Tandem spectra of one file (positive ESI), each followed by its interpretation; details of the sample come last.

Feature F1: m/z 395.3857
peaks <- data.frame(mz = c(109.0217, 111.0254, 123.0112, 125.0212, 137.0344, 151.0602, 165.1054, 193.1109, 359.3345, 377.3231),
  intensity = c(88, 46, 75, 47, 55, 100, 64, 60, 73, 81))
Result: The ion is C26H51O2+. A better scan would help confirm this. Some main peaks are unassigned, so the spectrum may be mixed. Observed at 1778 s.

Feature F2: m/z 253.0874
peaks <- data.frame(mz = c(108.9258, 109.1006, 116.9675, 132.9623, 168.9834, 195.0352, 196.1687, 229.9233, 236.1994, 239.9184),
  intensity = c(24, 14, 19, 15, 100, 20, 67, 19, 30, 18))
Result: Fragments with one fitting formula: 109.1006 C8H13+. No formula scored well. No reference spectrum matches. Observed at 1793 s.

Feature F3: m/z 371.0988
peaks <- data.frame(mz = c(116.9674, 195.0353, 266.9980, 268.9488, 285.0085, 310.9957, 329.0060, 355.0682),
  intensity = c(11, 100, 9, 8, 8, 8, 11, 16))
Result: Likely siloxane background ion. A better scan would help confirm this. Observed at 1804 s.

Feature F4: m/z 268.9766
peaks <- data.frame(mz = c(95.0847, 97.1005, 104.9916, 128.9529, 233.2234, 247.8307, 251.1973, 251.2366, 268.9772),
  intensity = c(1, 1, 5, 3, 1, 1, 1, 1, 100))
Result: No formula scored well. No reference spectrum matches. Observed at 1821 s.

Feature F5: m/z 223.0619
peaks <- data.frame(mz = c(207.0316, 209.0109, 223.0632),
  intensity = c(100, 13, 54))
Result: Likely siloxane background ion. Observed at 1826 s.

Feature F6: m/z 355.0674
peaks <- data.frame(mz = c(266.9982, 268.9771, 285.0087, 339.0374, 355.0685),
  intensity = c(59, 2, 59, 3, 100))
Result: Likely siloxane background ion. Observed at 1832 s.

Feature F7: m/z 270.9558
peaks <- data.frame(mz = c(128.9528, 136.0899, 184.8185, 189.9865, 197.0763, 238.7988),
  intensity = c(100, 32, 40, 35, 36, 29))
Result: Likely inorganic or metal-containing ion. Observed at 1834 s.

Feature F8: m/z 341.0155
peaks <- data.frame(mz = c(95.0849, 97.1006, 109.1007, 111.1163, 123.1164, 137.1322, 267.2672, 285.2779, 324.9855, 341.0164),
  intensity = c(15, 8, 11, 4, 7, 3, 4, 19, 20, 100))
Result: Fragments with one fitting formula: 137.1322 C10H17+, 123.1164 C9H15+, 111.1163 C8H15+, 109.1007 C8H13+, 97.1006 C7H13+, 95.0849 C7H11+. No formula scored well. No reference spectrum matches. Observed at 1837 s.

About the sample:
Source: Homo sapiens
MS platform: LTQ Orbitrap Velos
This injection: time: 0 hours; material: Calu-3 2B4 cells; method: lipidomics, positive mode; treatment: MERS-CoV expressing RFP infection
Title: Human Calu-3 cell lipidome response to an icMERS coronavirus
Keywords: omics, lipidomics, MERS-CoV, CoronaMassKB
